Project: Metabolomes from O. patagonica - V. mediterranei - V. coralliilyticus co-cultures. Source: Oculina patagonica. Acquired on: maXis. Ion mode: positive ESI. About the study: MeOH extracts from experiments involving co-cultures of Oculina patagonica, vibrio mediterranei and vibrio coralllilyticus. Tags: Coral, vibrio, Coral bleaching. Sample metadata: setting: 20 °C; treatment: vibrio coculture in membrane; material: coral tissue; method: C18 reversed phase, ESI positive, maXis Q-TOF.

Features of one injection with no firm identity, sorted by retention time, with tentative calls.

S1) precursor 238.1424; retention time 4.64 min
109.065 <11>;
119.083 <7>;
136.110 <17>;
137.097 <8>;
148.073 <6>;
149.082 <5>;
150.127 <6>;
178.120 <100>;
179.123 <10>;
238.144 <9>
The ion is C13H20NO3+. A better scan would help confirm this. Some main peaks are unassigned, so the spectrum may be mixed.

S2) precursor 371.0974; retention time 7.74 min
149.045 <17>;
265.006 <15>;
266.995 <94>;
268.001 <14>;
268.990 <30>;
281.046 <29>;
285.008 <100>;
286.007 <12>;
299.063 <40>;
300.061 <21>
Reads as siloxane background ion. A better scan would help confirm this. Confidence 0.93.

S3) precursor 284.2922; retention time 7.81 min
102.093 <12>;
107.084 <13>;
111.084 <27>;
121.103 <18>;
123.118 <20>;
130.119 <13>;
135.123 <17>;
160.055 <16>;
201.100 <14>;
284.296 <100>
The ion is C18H38NO+. A better scan would help confirm this.

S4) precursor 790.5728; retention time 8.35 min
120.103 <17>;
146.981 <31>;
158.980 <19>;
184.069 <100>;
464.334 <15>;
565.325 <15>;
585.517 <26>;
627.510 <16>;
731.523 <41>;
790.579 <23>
Ion formula probably C46H81NO7P+. A better scan would help confirm this.

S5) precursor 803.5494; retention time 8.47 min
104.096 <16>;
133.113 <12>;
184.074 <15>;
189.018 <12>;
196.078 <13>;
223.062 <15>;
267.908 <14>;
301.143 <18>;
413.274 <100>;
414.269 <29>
Ion formula probably C48H76NaO8+. A better scan would help confirm this. Some main peaks are unassigned, so the spectrum may be mixed.

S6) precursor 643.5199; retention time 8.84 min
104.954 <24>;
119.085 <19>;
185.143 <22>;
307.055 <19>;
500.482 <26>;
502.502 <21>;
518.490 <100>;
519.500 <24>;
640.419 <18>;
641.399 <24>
The ion is C36H72N2O5P+. A better scan would help confirm this.

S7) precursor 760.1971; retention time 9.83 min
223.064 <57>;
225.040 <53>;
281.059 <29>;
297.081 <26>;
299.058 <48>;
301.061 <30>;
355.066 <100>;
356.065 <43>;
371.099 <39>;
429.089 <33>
Reads as siloxane background ion. A better scan would help confirm this. Confidence 0.93.

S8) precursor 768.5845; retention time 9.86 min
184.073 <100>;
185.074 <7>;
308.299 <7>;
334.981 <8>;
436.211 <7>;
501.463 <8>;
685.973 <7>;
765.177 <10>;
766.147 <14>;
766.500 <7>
A weak lead: PC O-36:4, C44H82NO7P, [M+H]+. Confidence 0.59.
Peak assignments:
  184.073 = C5H15NO4P+

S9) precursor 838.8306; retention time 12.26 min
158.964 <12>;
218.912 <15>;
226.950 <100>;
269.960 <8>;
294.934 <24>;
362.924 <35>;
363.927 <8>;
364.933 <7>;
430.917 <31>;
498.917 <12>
Probably not a sample metabolite as such: salt cluster ion, C9H8O17F12P2Na7+. A better scan would help confirm this. Confidence 0.74.

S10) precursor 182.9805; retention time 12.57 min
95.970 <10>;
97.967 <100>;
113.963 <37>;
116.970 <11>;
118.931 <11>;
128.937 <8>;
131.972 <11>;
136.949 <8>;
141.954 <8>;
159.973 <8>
Reads as inorganic or metal-containing ion. Confidence 0.80.
